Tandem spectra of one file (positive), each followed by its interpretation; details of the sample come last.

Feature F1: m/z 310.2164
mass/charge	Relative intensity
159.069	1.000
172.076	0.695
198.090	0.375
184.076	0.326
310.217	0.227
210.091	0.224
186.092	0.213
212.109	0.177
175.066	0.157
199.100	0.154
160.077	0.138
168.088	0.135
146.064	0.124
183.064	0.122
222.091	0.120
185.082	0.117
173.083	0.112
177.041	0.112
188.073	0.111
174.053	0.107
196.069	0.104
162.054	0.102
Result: Unknown. Retention 422 s.

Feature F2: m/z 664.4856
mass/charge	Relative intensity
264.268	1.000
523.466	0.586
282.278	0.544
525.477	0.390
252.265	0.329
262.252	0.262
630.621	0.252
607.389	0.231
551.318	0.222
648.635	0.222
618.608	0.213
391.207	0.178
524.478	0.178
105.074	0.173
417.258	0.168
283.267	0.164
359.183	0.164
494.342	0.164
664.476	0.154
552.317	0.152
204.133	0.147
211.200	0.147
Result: Tentative composition C35H71NO8P+. A better scan would help confirm this. Retention 602 s.

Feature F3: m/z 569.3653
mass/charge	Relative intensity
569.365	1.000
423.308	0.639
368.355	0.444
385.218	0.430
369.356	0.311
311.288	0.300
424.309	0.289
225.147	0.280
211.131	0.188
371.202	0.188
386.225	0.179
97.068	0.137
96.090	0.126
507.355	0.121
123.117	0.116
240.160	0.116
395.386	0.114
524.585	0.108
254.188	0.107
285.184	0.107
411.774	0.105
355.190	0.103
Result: Neutral losses: C6H10O4 to 423.308. By mass alone: 123.117 C9H15+. Retention 510 s.

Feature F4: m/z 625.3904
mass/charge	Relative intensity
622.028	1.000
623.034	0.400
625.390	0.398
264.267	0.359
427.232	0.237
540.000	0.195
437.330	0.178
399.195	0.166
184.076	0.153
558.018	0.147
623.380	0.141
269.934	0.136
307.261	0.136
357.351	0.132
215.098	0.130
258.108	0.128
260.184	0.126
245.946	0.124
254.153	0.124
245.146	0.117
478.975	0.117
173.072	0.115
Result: Tentative composition C34H57O10+. This spectrum alone may not be enough to confirm it. Much of the strong signal is not assigned to this ion. Retention 548 s.

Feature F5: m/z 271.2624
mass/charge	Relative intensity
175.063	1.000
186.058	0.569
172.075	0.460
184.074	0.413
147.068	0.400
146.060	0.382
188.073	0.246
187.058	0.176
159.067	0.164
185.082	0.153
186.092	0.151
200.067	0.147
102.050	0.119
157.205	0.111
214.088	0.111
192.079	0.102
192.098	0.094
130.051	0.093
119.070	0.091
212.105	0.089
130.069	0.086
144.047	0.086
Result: Unknown. Retention 602 s.

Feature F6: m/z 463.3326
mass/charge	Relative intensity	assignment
251.082	1.000	C15H11N2O2+
351.206	0.448	C22H27N2O2+ loss of C8H16
461.376	0.336
252.089	0.256
463.336	0.211	C30H43N2O2+ (precursor)
352.209	0.208
239.083	0.188	C14H11N2O2+
224.069	0.144	C14H10NO2+
135.866	0.140
350.196	0.140
202.111	0.128
225.055	0.128
193.028	0.126
135.114	0.124	C5H15N2O2+
316.161	0.124
304.819	0.121
253.751	0.114
264.117	0.110
253.079	0.103
347.292	0.103	C23H39O2+ loss of C7H4N2
443.398	0.092
420.203	0.078
Result: Tentative composition C30H43N2O2+. Retention 674 s.
Chance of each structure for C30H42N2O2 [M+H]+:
  1,4-bis(2-ethylhexylamino)anthracene-9,10-dione, CCCCC(CC)CNc1ccc(NCC(CC)CCCC)c2c1C(=O)c1ccccc1C2=O, p=0.13
  1,4-bis(octylamino)anthracene-9,10-dione, CCCCCCCCNc1ccc(NCCCCCCCC)c2c1C(=O)c1ccccc1C2=O, p=0.06
  1-(2-ethylhexylamino)-4-(octylamino)anthracene-9,10-dione, CCCCCCCCNc1ccc(NCC(CC)CCCC)c2c1C(=O)c1ccccc1C2=O, p=0.05
  other, p=0.76

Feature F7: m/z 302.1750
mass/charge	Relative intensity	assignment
175.064	1.000
188.073	0.636
147.068	0.381
186.056	0.327	C11H8NO2+ loss of C7H16O
202.085	0.229	C12H12NO2+ loss of C6H12O
200.074	0.207
214.085	0.205	C13H12NO2+ loss of C5H12O
189.078	0.196
178.047	0.190
146.061	0.183	C9H8NO+ loss of C9H16O2
284.168	0.161
174.048	0.152
105.034	0.142	C7H5O+ loss of C11H19NO2
162.056	0.142	C9H8NO2+ loss of C9H16O
186.102	0.142
158.056	0.129
202.046	0.126
203.124	0.124
132.047	0.120
216.105	0.120
229.108	0.113
187.060	0.109
Result: Likely formula C18H23NO3 ([M+H]+, ion C18H24NO3+). Retention 650 s.

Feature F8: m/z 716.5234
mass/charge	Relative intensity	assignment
575.503	1.000	C37H67O4+ loss of C2H8NO4P
577.520	0.727	C37H69O4+ loss of C2H6NO4P
576.503	0.630
578.514	0.297	C36H68NO4+ loss of C3H7O4P
184.077	0.216	C12H10NO+
237.223	0.214	C16H29O+
123.115	0.196
339.295	0.172
147.001	0.160
113.114	0.151
98.105	0.139
345.184	0.133
277.163	0.131
120.967	0.129
276.156	0.129
81.067	0.125
313.280	0.125
434.275	0.121
136.121	0.119
261.175	0.117
546.387	0.117
340.294	0.115
Result: Tentative composition C39H75NO8P+. Class: Glycerophospholipids. Retention 632 s.

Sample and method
Organism listed for the study: Homo sapiens
Instrument: maXis
Preparation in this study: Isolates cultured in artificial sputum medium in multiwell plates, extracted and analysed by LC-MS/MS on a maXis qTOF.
Medium: artificial sputum medium
Material: culture
Title: CF Strains ASM Media
Accession: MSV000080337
